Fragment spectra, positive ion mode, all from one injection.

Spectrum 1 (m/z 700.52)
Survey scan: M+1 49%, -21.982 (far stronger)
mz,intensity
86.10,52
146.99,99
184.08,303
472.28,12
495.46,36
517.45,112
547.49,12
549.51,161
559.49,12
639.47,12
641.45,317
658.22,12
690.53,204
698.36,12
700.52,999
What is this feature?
The ion is C37H76NNaO7P+. This scan alone may not settle the call. Observed at 114 s.

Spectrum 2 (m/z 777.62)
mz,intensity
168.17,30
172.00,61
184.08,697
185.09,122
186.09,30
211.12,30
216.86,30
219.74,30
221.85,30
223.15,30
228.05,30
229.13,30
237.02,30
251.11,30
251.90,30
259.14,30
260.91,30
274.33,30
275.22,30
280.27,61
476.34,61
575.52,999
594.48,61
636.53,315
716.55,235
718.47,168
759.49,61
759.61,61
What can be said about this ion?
Ion formula probably C42H86N2O8P+. Observed at 98 s.

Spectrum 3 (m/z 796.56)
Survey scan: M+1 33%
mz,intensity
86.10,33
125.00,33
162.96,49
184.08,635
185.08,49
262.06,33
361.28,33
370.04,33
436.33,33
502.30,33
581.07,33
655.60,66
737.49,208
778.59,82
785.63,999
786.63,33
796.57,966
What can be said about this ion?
Ion formula probably C43H84KNO7P+. Another ion of the same compound would help confirm this. Observed at 106 s.

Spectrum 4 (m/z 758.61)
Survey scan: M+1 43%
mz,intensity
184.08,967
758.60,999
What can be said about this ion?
Ion formula probably C43H85NO7P+. This scan alone may not settle the call. Observed at 102 s.

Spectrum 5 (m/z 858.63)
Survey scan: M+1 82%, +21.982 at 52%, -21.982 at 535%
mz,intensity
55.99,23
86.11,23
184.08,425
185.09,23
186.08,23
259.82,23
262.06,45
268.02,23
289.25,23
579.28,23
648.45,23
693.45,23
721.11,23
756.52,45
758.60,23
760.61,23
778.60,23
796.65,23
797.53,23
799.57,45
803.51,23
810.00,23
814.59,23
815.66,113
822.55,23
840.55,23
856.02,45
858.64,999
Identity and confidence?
Ion formula probably C51H89NO7P+. Observed at 50 s.

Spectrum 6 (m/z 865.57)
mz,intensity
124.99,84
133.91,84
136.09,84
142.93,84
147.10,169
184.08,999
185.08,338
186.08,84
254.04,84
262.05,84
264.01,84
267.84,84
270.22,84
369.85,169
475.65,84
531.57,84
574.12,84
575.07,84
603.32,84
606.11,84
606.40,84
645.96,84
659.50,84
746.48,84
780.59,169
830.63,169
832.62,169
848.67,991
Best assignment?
Ion formula probably C48H83NO10P+. What was isolated is the M+1 isotope of that ion. Observed at 52 s.

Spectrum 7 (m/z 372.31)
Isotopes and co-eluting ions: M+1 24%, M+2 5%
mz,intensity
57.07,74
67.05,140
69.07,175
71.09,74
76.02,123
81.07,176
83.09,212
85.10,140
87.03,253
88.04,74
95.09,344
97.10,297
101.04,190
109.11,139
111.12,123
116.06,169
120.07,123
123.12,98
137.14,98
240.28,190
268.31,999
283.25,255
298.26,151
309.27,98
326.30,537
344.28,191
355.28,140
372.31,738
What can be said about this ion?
Ion formula probably C21H42NO4+. The call may need more than this one scan. Observed at 46 s.

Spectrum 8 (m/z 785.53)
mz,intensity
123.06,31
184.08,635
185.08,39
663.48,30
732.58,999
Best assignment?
Ion formula probably C45H79NaO7P+. Another ion of the same compound would help confirm this. Observed at 53 s.

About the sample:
Organism or sample type: Homo sapiens
Instrument: ABI Sciex 6600 TripleTOF
Study design: Untargeted metabolomics of MCF-7 breast cancer cells comparing control cells with YEATS4 knockdown cells. The study tests how this histone crotonylation reader affects fatty acid metabolism. Pooled QC samples were also run.
This injection: material: breast cancer cells; genotype: YEATS9 knockdown; strain: MCF-7; chromatography: Reversed phase; ACQUITY UPLC BEH Amide (100 x 2.1mm,1.7um); sample source: MCF-7 cell
Title: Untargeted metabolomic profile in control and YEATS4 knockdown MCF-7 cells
